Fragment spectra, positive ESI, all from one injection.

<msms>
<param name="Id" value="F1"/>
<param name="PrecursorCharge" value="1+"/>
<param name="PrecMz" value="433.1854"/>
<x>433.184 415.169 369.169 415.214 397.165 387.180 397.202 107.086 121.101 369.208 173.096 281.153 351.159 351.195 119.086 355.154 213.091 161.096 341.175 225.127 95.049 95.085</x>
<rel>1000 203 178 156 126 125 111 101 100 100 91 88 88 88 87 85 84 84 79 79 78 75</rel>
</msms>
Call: Fragments with one fitting formula: 121.101 C9H13+, 119.086 C9H11+, 107.086 C8H11+, 95.085 C7H11+, 95.049 C6H7O+. tR 6.5 min.

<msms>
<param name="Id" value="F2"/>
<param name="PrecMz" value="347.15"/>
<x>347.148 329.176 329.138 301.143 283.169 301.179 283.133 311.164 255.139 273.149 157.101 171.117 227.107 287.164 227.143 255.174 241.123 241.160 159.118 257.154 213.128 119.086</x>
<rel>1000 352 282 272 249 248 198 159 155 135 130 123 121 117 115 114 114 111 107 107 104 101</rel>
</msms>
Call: Fragments with one fitting formula: 171.117 C13H15+, 159.118 C12H15+, 157.101 C12H13+, 119.086 C9H11+. tR 6.4 min.

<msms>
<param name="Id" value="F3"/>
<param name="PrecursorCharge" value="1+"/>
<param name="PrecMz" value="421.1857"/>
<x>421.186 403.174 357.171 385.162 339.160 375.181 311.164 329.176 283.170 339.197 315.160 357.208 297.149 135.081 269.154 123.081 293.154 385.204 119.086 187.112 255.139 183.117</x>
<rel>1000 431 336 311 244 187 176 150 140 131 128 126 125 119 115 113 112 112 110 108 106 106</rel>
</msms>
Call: Fragments with one fitting formula: 135.081 C9H11O+, 123.081 C8H11O+, 119.086 C9H11+. tR 6.4 min.

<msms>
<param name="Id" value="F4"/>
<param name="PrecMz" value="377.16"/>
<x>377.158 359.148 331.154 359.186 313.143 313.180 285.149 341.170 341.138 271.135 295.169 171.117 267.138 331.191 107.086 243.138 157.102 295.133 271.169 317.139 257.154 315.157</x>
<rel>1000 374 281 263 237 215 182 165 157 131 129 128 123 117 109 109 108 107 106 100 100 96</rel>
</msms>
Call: Fragments with one fitting formula: 171.117 C13H15+, 157.102 C12H13+, 107.086 C8H11+. tR 6.5 min.

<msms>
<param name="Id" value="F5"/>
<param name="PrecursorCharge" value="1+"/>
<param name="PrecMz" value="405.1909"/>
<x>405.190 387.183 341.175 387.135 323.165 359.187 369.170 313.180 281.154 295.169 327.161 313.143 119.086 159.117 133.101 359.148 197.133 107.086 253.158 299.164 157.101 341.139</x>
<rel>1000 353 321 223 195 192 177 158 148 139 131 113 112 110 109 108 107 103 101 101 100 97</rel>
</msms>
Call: Fragments with one fitting formula: 159.117 C12H15+, 157.101 C12H13+, 133.101 C10H13+, 119.086 C9H11+, 107.086 C8H11+. tR 6.4 min.

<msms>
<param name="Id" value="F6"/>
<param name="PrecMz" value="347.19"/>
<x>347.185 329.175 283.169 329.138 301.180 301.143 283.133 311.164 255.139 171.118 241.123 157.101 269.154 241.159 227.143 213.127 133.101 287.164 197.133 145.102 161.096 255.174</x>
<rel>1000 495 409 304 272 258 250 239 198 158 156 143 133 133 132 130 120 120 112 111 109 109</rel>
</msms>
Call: Fragments with one fitting formula: 157.101 C12H13+, 133.101 C10H13+. tR 6.5 min.

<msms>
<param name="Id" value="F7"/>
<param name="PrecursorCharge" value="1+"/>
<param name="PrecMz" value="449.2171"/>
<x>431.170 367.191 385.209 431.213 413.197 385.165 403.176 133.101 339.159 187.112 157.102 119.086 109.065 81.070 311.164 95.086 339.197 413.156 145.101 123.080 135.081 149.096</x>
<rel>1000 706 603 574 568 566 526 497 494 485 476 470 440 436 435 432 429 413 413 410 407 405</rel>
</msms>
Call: Fragments with one fitting formula: 157.102 C12H13+, 149.096 C10H13O+, 135.081 C9H11O+, 133.101 C10H13+, 123.080 C8H11O+, 119.086 C9H11+, 109.065 C7H9O+, 95.086 C7H11+, 81.070 C6H9+. tR 6.4 min.

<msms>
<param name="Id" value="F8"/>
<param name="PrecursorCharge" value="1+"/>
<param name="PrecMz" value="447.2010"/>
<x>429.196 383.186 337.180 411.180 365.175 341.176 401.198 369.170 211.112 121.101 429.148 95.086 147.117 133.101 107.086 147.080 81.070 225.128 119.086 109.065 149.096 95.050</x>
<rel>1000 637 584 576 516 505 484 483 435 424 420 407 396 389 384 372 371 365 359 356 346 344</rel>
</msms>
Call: Fragments with one fitting formula: 149.096 C10H13O+, 147.117 C11H15+, 133.101 C10H13+, 121.101 C9H13+, 119.086 C9H11+, 109.065 C7H9O+, 107.086 C8H11+, 95.086 C7H11+, 95.050 C6H7O+, 81.070 C6H9+. tR 6.3 min.

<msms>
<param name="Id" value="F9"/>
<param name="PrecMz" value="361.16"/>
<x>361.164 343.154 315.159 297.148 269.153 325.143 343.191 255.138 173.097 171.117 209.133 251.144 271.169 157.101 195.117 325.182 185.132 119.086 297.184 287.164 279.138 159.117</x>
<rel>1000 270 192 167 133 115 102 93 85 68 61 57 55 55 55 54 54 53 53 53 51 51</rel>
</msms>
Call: Fragments with one fitting formula: 171.117 C13H15+, 159.117 C12H15+, 157.101 C12H13+, 119.086 C9H11+. tR 6.6 min.

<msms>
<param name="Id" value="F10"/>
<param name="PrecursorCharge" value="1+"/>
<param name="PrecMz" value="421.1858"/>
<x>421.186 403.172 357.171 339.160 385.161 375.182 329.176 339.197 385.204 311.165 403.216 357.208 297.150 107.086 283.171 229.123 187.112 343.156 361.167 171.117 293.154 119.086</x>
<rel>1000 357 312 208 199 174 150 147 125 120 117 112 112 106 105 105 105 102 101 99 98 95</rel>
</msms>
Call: Fragments with one fitting formula: 171.117 C13H15+, 119.086 C9H11+, 107.086 C8H11+. tR 6.6 min.

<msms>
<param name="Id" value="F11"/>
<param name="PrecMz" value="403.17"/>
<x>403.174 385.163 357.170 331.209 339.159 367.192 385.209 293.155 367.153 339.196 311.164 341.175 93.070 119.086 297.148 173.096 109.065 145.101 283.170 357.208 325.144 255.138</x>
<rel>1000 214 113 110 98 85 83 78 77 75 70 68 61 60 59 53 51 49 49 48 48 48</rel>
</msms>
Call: Fragments with one fitting formula: 119.086 C9H11+, 109.065 C7H9O+, 93.070 C7H9+. tR 6.4 min.

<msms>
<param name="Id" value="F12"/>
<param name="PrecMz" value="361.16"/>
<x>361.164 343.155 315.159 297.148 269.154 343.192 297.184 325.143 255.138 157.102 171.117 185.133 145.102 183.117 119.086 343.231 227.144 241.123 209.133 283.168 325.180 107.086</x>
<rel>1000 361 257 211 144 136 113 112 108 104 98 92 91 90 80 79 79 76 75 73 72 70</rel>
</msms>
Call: Fragments with one fitting formula: 171.117 C13H15+, 157.102 C12H13+, 119.086 C9H11+, 107.086 C8H11+. tR 6.5 min.

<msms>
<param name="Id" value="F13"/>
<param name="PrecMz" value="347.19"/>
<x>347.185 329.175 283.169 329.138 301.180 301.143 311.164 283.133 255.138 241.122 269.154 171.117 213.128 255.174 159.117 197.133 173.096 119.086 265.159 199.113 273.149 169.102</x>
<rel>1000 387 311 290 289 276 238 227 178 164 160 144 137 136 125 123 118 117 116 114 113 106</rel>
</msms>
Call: Fragments with one fitting formula: 171.117 C13H15+, 169.102 C13H13+, 159.117 C12H15+, 119.086 C9H11+. tR 6.4 min.

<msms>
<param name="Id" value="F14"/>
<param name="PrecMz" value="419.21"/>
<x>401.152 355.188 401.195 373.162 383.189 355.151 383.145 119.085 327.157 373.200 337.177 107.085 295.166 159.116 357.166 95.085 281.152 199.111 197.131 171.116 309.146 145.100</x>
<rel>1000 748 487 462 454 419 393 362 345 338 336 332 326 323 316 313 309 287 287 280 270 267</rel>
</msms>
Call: Fragments with one fitting formula: 107.085 C8H11+, 95.085 C7H11+. tR 6.4 min.

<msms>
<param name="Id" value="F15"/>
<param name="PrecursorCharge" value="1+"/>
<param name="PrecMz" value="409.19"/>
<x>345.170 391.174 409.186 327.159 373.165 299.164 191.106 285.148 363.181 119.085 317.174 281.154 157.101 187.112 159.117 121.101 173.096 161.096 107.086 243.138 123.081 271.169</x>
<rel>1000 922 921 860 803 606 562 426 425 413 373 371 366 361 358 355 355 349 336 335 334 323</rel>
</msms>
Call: Reads as calcium adduct ion (CaC17H36NO5Cl+). tR 6.5 min.

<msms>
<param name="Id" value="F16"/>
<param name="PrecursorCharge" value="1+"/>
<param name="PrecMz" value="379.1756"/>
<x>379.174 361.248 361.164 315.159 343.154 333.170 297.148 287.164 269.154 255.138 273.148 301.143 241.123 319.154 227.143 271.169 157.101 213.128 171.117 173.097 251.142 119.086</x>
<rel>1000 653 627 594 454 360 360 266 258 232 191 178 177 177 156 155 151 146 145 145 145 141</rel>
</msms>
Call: Fragments with one fitting formula: 171.117 C13H15+, 157.101 C12H13+, 119.086 C9H11+. tR 6.3 min.

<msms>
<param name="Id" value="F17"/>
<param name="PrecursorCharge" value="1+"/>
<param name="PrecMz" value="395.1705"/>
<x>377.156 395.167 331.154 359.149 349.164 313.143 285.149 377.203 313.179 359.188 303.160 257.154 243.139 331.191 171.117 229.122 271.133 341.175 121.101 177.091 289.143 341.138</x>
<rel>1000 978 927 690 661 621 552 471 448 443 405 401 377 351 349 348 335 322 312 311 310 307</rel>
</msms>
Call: Fragments with one fitting formula: 171.117 C13H15+, 121.101 C9H13+. tR 6.4 min.

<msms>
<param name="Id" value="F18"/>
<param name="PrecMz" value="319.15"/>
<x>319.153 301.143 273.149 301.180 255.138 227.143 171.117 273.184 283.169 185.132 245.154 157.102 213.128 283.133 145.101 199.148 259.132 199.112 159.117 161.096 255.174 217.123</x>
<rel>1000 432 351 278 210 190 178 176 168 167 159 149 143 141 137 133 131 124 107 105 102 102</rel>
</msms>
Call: Fragments with one fitting formula: 159.117 C12H15+, 157.102 C12H13+. tR 6.5 min.

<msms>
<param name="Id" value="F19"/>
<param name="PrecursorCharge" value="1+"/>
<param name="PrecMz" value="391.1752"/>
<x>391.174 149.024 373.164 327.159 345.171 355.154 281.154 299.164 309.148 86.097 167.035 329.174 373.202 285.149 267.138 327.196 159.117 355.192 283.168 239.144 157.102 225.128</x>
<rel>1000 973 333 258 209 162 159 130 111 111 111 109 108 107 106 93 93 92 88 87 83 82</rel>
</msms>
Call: Fragments with one fitting formula: 159.117 C12H15+, 157.102 C12H13+, 86.097 C5H12N+. tR 6.4 min.

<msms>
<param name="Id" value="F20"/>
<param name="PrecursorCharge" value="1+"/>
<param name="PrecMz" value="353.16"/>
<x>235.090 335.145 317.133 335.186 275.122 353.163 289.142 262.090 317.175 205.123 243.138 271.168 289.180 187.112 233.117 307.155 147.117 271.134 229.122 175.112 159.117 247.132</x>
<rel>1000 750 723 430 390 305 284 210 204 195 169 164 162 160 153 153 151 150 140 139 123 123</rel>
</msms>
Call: Fragments with one fitting formula: 159.117 C12H15+, 147.117 C11H15+. tR 6.5 min.

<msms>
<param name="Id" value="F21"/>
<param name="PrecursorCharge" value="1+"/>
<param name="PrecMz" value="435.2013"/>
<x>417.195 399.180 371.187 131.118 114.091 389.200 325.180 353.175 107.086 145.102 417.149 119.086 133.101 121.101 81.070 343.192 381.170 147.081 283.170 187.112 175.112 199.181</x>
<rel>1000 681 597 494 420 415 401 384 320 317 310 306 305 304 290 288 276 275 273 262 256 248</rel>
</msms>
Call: Fragments with one fitting formula: 133.101 C10H13+, 131.118 C6H15N2O+, 121.101 C9H13+, 119.086 C9H11+, 114.091 C6H12NO+, 107.086 C8H11+, 81.070 C6H9+. tR 6.6 min.

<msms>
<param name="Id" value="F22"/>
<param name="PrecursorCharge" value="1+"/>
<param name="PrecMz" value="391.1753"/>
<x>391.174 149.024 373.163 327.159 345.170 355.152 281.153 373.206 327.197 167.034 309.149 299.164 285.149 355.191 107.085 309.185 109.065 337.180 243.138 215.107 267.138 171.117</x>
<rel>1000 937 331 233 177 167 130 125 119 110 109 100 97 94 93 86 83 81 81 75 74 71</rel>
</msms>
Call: Fragments with one fitting formula: 171.117 C13H15+, 109.065 C7H9O+, 107.085 C8H11+. tR 6.6 min.

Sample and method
Source given for the study: environmental samples
Mass spectrometer: Q Exactive
Material: seawater dissolved organic matter
Extract: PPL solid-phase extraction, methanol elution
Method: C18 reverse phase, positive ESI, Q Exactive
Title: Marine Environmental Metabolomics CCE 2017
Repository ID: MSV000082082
